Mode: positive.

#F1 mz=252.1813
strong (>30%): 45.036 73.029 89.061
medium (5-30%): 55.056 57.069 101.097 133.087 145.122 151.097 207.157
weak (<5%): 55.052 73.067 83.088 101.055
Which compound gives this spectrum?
Tentatively 2-[2-(2-butoxyethoxy)ethoxy]ethyl formate, CCCCOCCOCCOCCOC=O (C11H22O5, [M+NH4]+). It comes off at 666 s.
Structure candidates for C11H22O5 [M+NH4]+, most likely first: 2-[2-(2-butoxyethoxy)ethoxy]ethyl formate, CCCCOCCOCCOCCOC=O: 52%; none of these: 48%
Assigned peaks: 57.069 C4H9+; 73.029 C3H5O2+; 101.097 C6H13O+; 133.087 C6H13O3+; 145.122 C8H17O2+; 151.097 C6H15O4+

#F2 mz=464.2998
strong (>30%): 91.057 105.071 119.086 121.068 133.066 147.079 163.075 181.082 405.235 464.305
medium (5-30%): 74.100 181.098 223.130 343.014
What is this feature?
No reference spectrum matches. No formula scored well. By mass alone: 119.086 C9H11+, 105.071 C8H9+. It comes off at 668 s.

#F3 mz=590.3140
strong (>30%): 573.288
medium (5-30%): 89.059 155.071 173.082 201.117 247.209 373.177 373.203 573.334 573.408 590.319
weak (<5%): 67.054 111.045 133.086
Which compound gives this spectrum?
C28H48NO12+; most likely C28H44O12 as [M+NH4]+. No structure assigned. It comes off at 669 s.
Structure candidates for C28H44O12 [M+NH4]+, most likely first: O=C1CCCCC(=O)OCCCCOC(=O)CCC(=O)OCCCCOC(=O)CCCCC(=O)OCCCCO1 (in silico): 11%; none of these: 89%
Assigned peaks: 89.059 C4H9O2+; 111.045 C6H7O2+; 155.071 C8H11O3+; 173.082 C8H13O4+; 573.288 C28H45O12+; 590.319 precursor

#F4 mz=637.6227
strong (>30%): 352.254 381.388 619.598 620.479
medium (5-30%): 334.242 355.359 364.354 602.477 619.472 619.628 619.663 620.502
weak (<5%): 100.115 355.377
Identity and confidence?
The ion is C40H81N2O3+. A better scan would help confirm this. Much of the strong signal is not assigned to this ion. It comes off at 669 s.

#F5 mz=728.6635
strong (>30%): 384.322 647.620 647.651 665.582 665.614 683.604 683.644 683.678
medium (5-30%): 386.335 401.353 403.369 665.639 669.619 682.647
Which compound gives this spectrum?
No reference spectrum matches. No formula scored well. Losses from the precursor: CH3NO to 683.644, C2H7N to 683.604. It comes off at 663 s.

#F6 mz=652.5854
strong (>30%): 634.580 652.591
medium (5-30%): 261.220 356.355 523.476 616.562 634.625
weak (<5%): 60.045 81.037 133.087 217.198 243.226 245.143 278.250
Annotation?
Likely the lipid Cer 40:2;O4 (C40H77NO5, [M+H]+). A better scan would help confirm this. It comes off at 668 s.
Assigned peaks: 261.220 C18H29O+; 356.355 C22H46NO2+; 523.476 C33H63O4+; 616.562 C40H74NO3+; 634.580 C40H76NO4+; 652.591 precursor

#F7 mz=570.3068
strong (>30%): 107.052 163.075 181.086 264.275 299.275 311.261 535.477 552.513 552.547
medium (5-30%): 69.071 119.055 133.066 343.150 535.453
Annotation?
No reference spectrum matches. No formula scored well. By mass alone: 69.071 C5H9+. It comes off at 668 s.

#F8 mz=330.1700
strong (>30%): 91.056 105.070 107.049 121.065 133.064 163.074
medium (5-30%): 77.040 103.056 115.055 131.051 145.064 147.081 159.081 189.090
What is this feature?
[M+NH4]+ of C19H20O4; a weak lead is c1cc(OCC2CO2)ccc1Cc1ccc(OCC2CO2)cc1 or something close to it. Class: Benzene and substituted derivatives. It comes off at 661 s.
Structure candidates for C19H20O4 [M+NH4]+, most likely first: c1cc(OCC2CO2)ccc1Cc1ccc(OCC2CO2)cc1: 30%; c1ccc(OCC2CO2)c(Cc2ccccc2OCC2CO2)c1: 12%; c1ccc(OCC2CO2)c(Cc2ccc(OCC3CO3)cc2)c1: 7%; none of these: 51%
Assigned peaks: 77.040 C6H5+; 91.056 C7H7+; 105.070 C8H9+; 107.049 C7H7O+; 115.055 C9H7+; 121.065 C8H9O+; 133.064 C9H9O+; 145.064 C10H9O+; 147.081 C10H11O+; 159.081 C11H11O+; 163.074 C10H11O2+

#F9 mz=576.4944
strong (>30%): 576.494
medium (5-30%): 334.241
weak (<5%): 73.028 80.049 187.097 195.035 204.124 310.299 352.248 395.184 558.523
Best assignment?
Ion formula probably C34H67NNaO4+. This ion alone may not settle the call. It comes off at 668 s.

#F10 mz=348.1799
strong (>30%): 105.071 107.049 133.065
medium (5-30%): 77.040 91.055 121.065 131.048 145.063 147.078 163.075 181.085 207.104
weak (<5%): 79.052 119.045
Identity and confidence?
C19H26NO5+; most likely C19H22O5 as [M+NH4]+. No structure assigned. It comes off at 661 s.
Structure candidates for C19H22O5 [M+NH4]+, most likely first: OCC(O)COc1ccc(Cc2ccc(OCC3CO3)cc2)cc1: 14%; OCC(O)COc1ccccc1Cc1ccccc1OCC1CO1: 6%; OCC(O)COc1ccccc1Cc1ccc(OCC2CO2)cc1: 5%; none of these: 75%
Assigned peaks: 77.040 C6H5+; 91.055 C7H7+; 105.071 C8H9+; 107.049 C7H7O+; 121.065 C8H9O+; 133.065 C9H9O+; 163.075 C10H11O2+; 181.085 C10H13O3+; 207.104 C12H15O3+

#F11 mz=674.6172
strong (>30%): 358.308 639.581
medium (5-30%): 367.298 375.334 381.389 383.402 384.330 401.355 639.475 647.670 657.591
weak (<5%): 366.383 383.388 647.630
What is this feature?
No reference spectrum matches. No formula scored well. Losses from the precursor: NH3 to 657.591, H2O + NH3 to 639.581. It comes off at 664 s.

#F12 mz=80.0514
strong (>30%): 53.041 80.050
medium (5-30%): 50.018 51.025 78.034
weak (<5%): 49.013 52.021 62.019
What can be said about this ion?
The ion is C5H6N+. It comes off at 658 s.

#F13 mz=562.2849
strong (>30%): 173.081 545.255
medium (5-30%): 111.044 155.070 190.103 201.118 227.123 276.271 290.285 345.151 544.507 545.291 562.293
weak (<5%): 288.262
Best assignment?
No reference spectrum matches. Tentative formulas, best first: C30H39F3N3O4+ 0.15. It comes off at 669 s.

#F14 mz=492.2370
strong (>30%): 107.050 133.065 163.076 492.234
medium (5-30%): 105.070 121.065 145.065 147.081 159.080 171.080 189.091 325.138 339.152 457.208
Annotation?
C29H34NO6+; most likely C29H30O6 as [M+NH4]+. No structure assigned. It comes off at 666 s.
Structure candidates for C29H30O6 [M+NH4]+, most likely first: c1ccc(OCC2CO2)c(Cc2cccc(Cc3ccccc3OCC3CO3)c2OCC2CO2)c1: 9%; CC(c1ccc(OCC2CO2)cc1)(c1ccc(OCC2CO2)cc1)c1ccc(OCC2CO2)cc1: 6%; c1cc(OCC2CO2)ccc1Cc1ccc(Cc2ccc(OCC3CO3)cc2)c(OCC2CO2)c1: 4%; none of these: 81%
Assigned peaks: 105.070 C8H9+; 107.050 C7H7O+; 121.065 C8H9O+; 133.065 C9H9O+; 145.065 C10H9O+; 147.081 C10H11O+; 159.080 C11H11O+; 163.076 C10H11O2+; 171.080 C12H11O+; 189.091 C12H13O2+; 492.234 precursor

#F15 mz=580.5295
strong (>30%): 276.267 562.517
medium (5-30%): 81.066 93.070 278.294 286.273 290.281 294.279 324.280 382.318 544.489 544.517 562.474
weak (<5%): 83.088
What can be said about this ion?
A weak lead: Cer 36:2;O3, C36H69NO4, [M+H]+. It comes off at 668 s.
Assigned peaks: 93.070 C7H9+; 276.267 C19H34N+; 286.273 C17H36NO2+; 294.279 C19H36NO+; 562.517 C36H68NO3+

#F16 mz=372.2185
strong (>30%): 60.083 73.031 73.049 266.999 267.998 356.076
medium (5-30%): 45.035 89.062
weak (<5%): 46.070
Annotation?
Ion formula probably C22H30NO4+. This ion alone may not settle the call. Much of the strong signal is not assigned to this ion. It comes off at 657 s.

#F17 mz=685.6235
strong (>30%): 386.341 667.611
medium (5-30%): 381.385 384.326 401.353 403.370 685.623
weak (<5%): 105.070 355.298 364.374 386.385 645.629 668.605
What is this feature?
C44H81N2O3+; most likely C44H80N2O3 as [M+H]+. No structure assigned. Class: Fatty Acyls. It comes off at 659 s.
Structure candidates for C44H80N2O3 [M+H]+, most likely first: CCCCCCCCCCCCCCCCCC(=O)NCc1cccc(CNC(=O)CCCCCCCCCCC(O)CCCCCC)c1: 23%; CCCCCCCCCCCCCCCCCC(=O)NCc1cccc(CNC(=O)CCCCCCCCCCCCCCCCCO)c1 (in silico): 3%; none of these: 74%
Assigned peaks: 105.070 C8H9+; 381.385 C24H49N2O+; 384.326 C26H42NO+; 386.341 C26H44NO+; 401.353 C26H45N2O+; 403.370 C26H47N2O+; 667.611 C44H79N2O2+; 685.623 precursor

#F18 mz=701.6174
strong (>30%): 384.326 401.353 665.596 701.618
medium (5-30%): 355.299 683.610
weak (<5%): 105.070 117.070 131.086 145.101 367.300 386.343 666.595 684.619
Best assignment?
[M+H]+ of C44H80N2O4; a weak lead is CCCCCCC(O)CCCCCCCCCCC(=O)NCc1cccc(CNC(=O)CCCCCCCCCCC(O)CCCCCC)c1 or something close to it. It comes off at 661 s.
Structure candidates for C44H80N2O4 [M+H]+, most likely first: CCCCCCC(O)CCCCCCCCCCC(=O)NCc1cccc(CNC(=O)CCCCCCCCCCC(O)CCCCCC)c1: 55%; CCCCCCC(O)CCCCCCCCCCC(=O)NCc1ccc(CNC(=O)CCCCCCCCCCC(O)CCCCCC)cc1: 5%; none of these: 40%
Assigned peaks: 384.326 C26H42NO+; 401.353 C26H45N2O+; 665.596 C44H77N2O2+; 683.610 C44H79N2O3+; 701.618 precursor

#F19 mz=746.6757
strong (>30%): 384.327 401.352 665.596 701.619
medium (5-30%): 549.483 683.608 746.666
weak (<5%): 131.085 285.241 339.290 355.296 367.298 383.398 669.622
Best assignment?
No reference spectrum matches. Tentative formulas, best first: C46H88N3O4+ 0.12. Losses from the precursor: C2H7N to 701.619. It comes off at 666 s.

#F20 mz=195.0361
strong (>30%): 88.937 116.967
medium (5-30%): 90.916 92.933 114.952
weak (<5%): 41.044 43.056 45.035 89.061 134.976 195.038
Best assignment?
Likely inorganic or metal-containing ion. It comes off at 666 s.

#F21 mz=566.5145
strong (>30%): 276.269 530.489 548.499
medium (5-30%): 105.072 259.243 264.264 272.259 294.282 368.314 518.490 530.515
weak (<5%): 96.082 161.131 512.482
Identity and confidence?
C35H68NO4+; most likely C35H67NO4 as [M+H]+. No structure assigned. Class: Sphingolipids. It comes off at 658 s.
Assigned peaks: 96.082 C6H10N+; 259.243 C19H31+; 272.259 C16H34NO2+; 276.269 C19H34N+; 294.282 C19H36NO+; 368.314 C22H42NO3+; 512.482 C35H62NO+; 518.490 C34H64NO2+

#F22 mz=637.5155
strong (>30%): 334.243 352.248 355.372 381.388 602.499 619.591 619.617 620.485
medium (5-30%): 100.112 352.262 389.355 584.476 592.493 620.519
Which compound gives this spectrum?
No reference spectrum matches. No formula scored well. Losses from the precursor: CH3NO to 592.493. By mass alone: 100.112 C6H14N+. It comes off at 664 s.

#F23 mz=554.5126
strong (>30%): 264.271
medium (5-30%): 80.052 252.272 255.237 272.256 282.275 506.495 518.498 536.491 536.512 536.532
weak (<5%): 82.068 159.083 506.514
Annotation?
C34H68NO4+; most likely C34H67NO4 as [M+H]+. No structure assigned. Class: Organooxygen compounds. A better scan would help confirm this. It comes off at 667 s.
Assigned peaks: 264.271 C18H34N+; 506.495 C33H64NO2+; 518.498 C34H64NO2+

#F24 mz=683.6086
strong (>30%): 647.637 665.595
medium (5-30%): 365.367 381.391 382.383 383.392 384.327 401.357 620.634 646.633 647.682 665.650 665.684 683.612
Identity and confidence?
Ion formula probably C44H79N2O3+. This ion alone may not settle the call. It comes off at 664 s.

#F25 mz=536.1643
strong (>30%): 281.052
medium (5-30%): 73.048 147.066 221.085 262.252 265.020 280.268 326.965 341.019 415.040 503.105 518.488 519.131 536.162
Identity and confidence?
Likely siloxane background ion. It comes off at 661 s.

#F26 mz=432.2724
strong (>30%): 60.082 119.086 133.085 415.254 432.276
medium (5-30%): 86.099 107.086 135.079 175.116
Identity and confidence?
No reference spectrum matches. No formula scored well. By mass alone: 119.086 C9H11+, 107.086 C8H11+, 60.082 C3H10N+. It comes off at 656 s.

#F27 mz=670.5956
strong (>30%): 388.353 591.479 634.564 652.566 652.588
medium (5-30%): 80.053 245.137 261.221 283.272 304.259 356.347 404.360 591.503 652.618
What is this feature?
Ion formula probably C40H80NO6+. A better scan would help confirm this. It comes off at 668 s.

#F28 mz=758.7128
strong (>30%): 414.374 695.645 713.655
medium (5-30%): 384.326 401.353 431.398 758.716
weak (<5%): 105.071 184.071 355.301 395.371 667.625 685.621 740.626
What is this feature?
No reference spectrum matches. Tentative formulas, best first: C48H92N3O3+ 0.42. Losses from the precursor: C2H7N to 713.655. It comes off at 656 s.

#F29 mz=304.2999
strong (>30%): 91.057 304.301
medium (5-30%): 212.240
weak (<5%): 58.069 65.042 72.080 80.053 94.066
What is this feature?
The ion is C21H38N+. A better scan would help confirm this. It comes off at 658 s.

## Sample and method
Source given for the study: unidentified soil organisms
Acquired on: TripleTOF 5600
Method: positive mode, TripleTOF 5600
Material: soil
Study: Nitrogen deposition soil samples
